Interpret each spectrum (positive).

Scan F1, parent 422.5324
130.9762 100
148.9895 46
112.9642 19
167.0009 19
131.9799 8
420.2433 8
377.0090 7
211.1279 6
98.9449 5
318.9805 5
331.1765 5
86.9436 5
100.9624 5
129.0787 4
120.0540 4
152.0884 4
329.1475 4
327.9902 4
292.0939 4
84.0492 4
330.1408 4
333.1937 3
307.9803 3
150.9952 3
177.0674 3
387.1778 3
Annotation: Likely inorganic or metal-containing ion. (p = 0.80). Eluted at 261 s.

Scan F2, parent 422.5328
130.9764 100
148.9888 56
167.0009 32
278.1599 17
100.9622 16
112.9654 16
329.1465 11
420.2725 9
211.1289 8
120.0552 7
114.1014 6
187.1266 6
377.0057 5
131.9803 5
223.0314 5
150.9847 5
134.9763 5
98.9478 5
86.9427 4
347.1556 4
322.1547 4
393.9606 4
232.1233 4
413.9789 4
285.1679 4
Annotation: Likely inorganic or metal-containing ion. (p = 0.80). Eluted at 266 s.

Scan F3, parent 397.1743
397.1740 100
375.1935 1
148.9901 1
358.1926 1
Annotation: Tentative composition C20H26N2NaO5+. This scan alone may not settle the call. Eluted at 277 s.

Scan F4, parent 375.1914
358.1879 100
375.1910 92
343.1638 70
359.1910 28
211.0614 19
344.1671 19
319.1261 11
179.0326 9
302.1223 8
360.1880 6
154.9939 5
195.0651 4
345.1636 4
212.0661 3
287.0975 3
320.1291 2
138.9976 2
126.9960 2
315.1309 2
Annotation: Tentative composition C20H27N2O5+. Another ion of the same compound would help confirm this. Eluted at 278 s.

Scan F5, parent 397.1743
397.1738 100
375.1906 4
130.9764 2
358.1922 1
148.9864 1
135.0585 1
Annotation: Tentative composition C20H26N2NaO5+. This scan alone may not settle the call. Eluted at 279 s.

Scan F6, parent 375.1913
375.1905 100 C20H27N2O5+ (precursor)
358.1882 70 C20H26N2O4+•
343.1642 43 C19H23N2O4+ (loss of CH4O)
359.1909 24
211.0618 17 C13H9NO2+•
344.1682 15
319.1260 10
302.1218 8
130.9758 8
148.9892 7
195.0648 7 C10H11O4+ (loss of C10H16N2O)
154.9939 6
179.0319 6
360.1918 6
223.0327 4
345.1659 3
212.0639 3
287.0983 2
112.9638 2
320.1261 2
139.0005 2
373.2206 2
315.1317 2
180.0338 2
153.0158 1
Annotation: Tentative composition C20H27N2O5+. Another ion of the same compound would help confirm this. (p = 0.56). Eluted at 282 s.

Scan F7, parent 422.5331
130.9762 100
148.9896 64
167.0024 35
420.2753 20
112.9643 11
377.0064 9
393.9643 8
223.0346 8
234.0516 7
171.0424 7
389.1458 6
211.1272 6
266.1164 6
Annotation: Likely inorganic or metal-containing ion. (p = 0.80). Eluted at 286 s.

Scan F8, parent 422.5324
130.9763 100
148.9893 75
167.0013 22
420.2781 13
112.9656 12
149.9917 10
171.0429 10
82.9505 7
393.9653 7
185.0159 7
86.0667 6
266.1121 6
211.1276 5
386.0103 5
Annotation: Likely inorganic or metal-containing ion. (p = 0.80). Eluted at 289 s.

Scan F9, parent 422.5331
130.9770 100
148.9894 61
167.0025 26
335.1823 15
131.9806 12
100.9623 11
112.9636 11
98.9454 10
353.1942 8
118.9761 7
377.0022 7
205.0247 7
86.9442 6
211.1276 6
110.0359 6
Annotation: Likely inorganic or metal-containing ion. (p = 0.80). Eluted at 291 s.

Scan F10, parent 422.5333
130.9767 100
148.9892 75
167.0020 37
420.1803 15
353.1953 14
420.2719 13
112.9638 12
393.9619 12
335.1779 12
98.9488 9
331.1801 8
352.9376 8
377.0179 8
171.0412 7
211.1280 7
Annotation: Likely inorganic or metal-containing ion. (p = 0.80). Eluted at 294 s.

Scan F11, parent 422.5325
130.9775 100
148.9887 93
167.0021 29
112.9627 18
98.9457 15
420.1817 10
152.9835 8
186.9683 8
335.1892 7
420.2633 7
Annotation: Likely inorganic or metal-containing ion. (p = 0.80). Eluted at 297 s.

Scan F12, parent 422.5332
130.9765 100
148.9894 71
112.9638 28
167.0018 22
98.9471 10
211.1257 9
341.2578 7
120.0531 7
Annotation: Likely inorganic or metal-containing ion. (p = 0.80). Eluted at 299 s.

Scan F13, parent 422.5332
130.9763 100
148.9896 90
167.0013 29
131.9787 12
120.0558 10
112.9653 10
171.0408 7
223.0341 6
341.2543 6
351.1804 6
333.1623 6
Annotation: Likely inorganic or metal-containing ion. (p = 0.80). Eluted at 300 s.

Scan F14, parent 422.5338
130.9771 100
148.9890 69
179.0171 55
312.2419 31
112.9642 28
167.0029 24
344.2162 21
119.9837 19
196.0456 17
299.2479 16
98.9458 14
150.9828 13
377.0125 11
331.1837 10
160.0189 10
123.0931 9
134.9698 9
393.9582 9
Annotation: Likely inorganic or metal-containing ion. This scan alone may not settle the call. (p = 0.77). Eluted at 304 s.

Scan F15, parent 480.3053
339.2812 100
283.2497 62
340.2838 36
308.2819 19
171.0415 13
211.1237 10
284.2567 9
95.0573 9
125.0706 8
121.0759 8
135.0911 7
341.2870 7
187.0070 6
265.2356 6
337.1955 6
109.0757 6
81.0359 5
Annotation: Low-mass fragments fit 135.0911 C8H11N2+, 125.0706 C6H9N2O+, 121.0759 C7H9N2+, 109.0757 C6H9N2+. Eluted at 305 s.

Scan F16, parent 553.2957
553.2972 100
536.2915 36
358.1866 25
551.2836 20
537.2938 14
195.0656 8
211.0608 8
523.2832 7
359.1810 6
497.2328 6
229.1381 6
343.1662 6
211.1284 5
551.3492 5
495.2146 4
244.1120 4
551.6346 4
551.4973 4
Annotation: Neutral losses: CH2O to 523.2832, C4H8 to 497.2328. Eluted at 335 s.

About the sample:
Source: Micrococcus sp.
Instrument: impact HD
Study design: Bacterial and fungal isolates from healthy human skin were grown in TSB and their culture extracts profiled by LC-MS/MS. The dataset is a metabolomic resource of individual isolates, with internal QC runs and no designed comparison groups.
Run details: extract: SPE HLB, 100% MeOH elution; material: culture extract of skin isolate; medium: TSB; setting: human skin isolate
Study: Human Skin Microbiome Isolates
